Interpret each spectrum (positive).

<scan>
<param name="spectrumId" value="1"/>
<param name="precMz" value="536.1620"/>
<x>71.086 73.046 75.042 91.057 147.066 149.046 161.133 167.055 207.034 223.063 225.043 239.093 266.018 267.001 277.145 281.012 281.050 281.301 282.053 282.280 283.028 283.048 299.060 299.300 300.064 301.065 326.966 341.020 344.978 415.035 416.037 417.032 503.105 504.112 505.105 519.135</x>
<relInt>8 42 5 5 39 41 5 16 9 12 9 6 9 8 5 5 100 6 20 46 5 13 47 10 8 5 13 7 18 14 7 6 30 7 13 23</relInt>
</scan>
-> Precursor loses NH3 to 519.135. Low-mass fragments fit 161.133 C12H17+, 71.086 C5H11+. Retention time: 26.3 min.

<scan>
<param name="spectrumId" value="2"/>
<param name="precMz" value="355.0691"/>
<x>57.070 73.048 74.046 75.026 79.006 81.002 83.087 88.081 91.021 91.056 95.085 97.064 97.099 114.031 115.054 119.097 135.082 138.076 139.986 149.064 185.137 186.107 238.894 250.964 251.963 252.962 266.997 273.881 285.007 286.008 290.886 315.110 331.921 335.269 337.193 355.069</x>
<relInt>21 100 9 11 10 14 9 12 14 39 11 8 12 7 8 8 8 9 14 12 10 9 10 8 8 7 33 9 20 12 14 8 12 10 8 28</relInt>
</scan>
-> Low-mass fragments fit 115.054 C9H7+, 95.085 C7H11+, 57.070 C4H9+. Retention time: 26.3 min.

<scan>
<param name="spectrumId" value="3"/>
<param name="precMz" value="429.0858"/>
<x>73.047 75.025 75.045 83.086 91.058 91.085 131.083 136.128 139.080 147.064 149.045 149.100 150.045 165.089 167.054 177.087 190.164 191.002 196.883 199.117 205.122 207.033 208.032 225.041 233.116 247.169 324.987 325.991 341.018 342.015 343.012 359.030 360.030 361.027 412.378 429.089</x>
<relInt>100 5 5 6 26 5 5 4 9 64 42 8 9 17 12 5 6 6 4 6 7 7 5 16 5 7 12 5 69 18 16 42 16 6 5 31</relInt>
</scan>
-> Likely siloxane background ion. Retention time: 26.3 min.

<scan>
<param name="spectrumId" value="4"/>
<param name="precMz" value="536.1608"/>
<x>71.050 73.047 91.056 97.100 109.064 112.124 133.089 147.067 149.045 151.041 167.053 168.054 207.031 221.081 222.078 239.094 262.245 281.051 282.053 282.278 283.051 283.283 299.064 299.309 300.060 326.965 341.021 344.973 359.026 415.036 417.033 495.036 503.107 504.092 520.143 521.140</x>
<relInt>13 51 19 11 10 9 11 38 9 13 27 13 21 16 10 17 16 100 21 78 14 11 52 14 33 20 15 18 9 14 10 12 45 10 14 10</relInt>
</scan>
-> Low-mass fragments fit 97.100 C7H13+, 71.050 C4H7O+. Retention time: 26.3 min.

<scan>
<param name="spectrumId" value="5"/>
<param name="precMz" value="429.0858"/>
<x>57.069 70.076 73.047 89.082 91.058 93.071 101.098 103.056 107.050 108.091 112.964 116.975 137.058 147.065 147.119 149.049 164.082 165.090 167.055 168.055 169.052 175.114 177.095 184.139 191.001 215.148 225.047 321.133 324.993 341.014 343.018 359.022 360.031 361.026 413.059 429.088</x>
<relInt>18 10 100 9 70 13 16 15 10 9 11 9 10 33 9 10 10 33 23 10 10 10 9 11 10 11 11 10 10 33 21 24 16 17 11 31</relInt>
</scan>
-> Likely siloxane background ion. This scan alone may not settle the call. Retention time: 26.2 min.

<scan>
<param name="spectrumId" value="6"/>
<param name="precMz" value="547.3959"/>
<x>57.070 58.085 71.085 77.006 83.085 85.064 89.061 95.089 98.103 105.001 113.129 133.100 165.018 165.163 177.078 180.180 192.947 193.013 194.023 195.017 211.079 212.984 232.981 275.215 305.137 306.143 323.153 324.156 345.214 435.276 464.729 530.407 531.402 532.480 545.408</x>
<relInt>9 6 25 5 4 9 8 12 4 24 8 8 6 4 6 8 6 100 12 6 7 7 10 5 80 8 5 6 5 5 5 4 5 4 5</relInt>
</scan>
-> Ion C33H55O6+, likely [M+H]+ of C33H54O6; structure open. Class: Benzene and substituted derivatives. Retention time: 26.4 min.
Peak assignments: m/z 435.276 C25H39O6+; m/z 305.137 C17H21O5+; m/z 193.013 C9H5O5+; m/z 165.018 C8H5O4+; m/z 133.100 C10H13+; m/z 85.064 C5H9O+; m/z 83.085 C6H11+; m/z 71.085 C5H11+; m/z 57.070 C4H9+
Structure candidates for C33H54O6 [M+H]+, most likely first: 0.44 Tris(2-ethylhexyl)trimellitate, CCCCC(CC)COC(=O)c1ccc(C(=O)OCC(CC)CCCC)c(C(=O)OCC(CC)CCCC)c1; 0.23 trioctyl benzene-1,2,4-tricarboxylate, CCCCCCCCOC(=O)c1ccc(C(=O)OCCCCCCCC)c(C(=O)OCCCCCCCC)c1; 0.03 tris(6-methylheptyl) benzene-1,2,4-tricarboxylate, CC(C)CCCCCOC(=O)c1ccc(C(=O)OCCCCCC(C)C)c(C(=O)OCCCCCC(C)C)c1; 0.30 something else

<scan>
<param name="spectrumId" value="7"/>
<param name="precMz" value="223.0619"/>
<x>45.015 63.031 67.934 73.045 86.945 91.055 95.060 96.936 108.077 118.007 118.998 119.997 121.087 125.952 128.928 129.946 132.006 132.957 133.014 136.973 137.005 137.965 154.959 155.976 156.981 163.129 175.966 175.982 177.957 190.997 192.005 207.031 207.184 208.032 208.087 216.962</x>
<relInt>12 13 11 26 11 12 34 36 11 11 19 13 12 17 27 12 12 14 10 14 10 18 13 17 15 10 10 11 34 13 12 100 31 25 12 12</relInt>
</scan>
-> Low-mass fragments fit 95.060 C5H7N2+, 91.055 C7H7+. Retention time: 26.3 min.

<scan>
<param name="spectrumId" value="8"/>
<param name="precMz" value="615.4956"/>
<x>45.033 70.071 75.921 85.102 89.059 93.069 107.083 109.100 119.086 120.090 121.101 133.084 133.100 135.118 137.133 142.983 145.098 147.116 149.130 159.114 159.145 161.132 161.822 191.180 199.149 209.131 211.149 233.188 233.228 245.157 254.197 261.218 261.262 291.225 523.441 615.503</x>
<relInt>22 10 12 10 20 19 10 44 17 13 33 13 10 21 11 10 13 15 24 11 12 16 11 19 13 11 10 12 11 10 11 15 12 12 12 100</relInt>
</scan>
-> Low-mass fragments fit 161.132 C12H17+, 147.116 C11H15+, 137.133 C10H17+, 121.101 C9H13+, 119.086 C9H11+, 93.069 C7H9+, 89.059 C4H9O2+, 85.102 C6H13+, 45.033 C2H5O+. Retention time: 26.2 min.

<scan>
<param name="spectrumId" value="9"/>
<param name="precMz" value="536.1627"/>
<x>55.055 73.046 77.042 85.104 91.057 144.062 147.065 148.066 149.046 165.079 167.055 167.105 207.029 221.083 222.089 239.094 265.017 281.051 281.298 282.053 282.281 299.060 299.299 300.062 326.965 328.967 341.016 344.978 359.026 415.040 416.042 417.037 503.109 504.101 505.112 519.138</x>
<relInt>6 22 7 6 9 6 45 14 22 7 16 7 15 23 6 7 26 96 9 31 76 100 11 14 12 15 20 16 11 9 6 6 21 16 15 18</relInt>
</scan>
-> Precursor loses NH3 to 519.138. Low-mass fragments fit 55.055 C4H7+. Retention time: 26.3 min.

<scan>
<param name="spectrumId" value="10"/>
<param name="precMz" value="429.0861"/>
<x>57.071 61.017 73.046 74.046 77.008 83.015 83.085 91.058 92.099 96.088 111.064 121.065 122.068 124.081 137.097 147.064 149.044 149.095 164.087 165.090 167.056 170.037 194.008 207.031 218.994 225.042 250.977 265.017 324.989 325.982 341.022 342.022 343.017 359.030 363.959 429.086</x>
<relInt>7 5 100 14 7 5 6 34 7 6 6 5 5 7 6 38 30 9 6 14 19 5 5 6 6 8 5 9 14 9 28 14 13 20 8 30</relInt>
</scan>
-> Likely siloxane background ion. Retention time: 26.3 min.

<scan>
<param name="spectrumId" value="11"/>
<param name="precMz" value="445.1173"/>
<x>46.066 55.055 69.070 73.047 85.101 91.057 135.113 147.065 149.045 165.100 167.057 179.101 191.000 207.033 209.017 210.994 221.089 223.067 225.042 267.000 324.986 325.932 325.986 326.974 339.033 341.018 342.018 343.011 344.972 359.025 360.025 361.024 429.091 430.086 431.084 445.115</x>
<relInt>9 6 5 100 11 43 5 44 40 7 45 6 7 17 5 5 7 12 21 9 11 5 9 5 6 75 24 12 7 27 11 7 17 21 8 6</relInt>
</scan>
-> Best ion formula, uncertain: C20H26KN2O5S+. Retention time: 26.2 min.

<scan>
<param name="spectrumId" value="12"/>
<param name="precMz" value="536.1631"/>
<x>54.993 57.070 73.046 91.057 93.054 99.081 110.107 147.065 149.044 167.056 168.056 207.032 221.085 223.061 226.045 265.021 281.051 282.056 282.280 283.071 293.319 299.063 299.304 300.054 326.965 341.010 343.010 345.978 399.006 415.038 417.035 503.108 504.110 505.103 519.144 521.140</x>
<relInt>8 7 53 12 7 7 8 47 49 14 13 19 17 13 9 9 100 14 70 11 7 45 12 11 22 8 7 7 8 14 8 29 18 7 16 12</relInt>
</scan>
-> Low-mass fragments fit 99.081 C6H11O+, 93.054 C3H9O3+, 57.070 C4H9+. Retention time: 26.3 min.

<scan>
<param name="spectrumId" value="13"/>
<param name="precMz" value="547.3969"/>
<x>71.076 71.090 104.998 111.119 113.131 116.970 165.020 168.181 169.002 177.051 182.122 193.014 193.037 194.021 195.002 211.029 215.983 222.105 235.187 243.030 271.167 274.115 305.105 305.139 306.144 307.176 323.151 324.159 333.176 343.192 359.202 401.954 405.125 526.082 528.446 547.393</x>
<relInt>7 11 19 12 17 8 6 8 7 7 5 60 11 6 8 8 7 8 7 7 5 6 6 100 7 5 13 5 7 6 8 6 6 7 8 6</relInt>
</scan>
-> The ion is C33H55O6+. This scan alone may not settle the call. Retention time: 26.5 min.

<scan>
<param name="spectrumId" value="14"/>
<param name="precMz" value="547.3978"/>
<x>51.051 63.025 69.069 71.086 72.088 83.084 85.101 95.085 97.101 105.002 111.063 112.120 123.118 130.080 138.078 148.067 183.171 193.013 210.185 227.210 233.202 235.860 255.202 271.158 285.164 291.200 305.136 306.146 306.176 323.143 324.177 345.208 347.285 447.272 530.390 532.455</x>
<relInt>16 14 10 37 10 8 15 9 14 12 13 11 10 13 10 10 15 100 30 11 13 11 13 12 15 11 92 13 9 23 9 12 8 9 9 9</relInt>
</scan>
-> Tentatively Tris(2-ethylhexyl)trimellitate, CCCCC(CC)COC(=O)c1ccc(C(=O)OCC(CC)CCCC)c(C(=O)OCC(CC)CCCC)c1 or a related isomer (C33H54O6, [M+H]+). Class: Benzene and substituted derivatives. Retention time: 26.5 min.
Peak assignments: m/z 447.272 C26H39O6+; m/z 345.208 C21H29O4+; m/z 306.146 C17H22O5+•; m/z 305.136 C17H21O5+; m/z 285.164 C22H21+; m/z 193.013 C9H5O5+; m/z 97.101 C7H13+; m/z 95.085 C7H11+; m/z 85.101 C6H13+; m/z 83.084 C6H11+; m/z 71.086 C5H11+; m/z 69.069 C5H9+
Structure candidates for C33H54O6 [M+H]+, most likely first: 0.45 Tris(2-ethylhexyl)trimellitate, CCCCC(CC)COC(=O)c1ccc(C(=O)OCC(CC)CCCC)c(C(=O)OCC(CC)CCCC)c1; 0.20 trioctyl benzene-1,2,4-tricarboxylate, CCCCCCCCOC(=O)c1ccc(C(=O)OCCCCCCCC)c(C(=O)OCCCCCCCC)c1; 0.04 tris(2-methylheptyl) benzene-1,2,4-tricarboxylate, CCCCCC(C)COC(=O)c1ccc(C(=O)OCC(C)CCCCC)c(C(=O)OCC(C)CCCCC)c1; 0.31 something else

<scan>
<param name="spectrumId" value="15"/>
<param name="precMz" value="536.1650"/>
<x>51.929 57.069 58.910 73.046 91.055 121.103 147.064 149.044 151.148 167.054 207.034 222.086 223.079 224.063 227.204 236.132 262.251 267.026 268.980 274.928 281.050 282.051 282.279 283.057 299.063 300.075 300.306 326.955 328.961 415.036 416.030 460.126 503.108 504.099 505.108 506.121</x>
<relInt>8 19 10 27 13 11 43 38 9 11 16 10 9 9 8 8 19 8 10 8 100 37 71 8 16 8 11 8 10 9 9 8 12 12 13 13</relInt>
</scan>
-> Low-mass fragments fit 151.148 C11H19+, 91.055 C7H7+, 57.069 C4H9+. Retention time: 26.2 min.

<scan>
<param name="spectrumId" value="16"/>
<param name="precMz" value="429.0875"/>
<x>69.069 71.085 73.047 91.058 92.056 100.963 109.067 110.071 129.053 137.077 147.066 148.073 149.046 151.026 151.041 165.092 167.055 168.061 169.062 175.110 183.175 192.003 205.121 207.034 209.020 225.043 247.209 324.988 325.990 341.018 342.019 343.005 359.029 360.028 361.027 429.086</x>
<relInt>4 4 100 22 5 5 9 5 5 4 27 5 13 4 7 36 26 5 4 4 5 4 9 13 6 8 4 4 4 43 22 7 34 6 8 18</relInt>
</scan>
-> Likely siloxane background ion. This scan alone may not settle the call. Retention time: 26.3 min.

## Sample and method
Sample origin: Nepenthes x ventrata
Acquired on: Bruker Daltonics maXis series
Run details: method: diluted 1:10 injection, positive mode; treatment: untreated (no prey); time: 72 h; material: pitcher tissue; extract: polar (methanol buffer)
Study: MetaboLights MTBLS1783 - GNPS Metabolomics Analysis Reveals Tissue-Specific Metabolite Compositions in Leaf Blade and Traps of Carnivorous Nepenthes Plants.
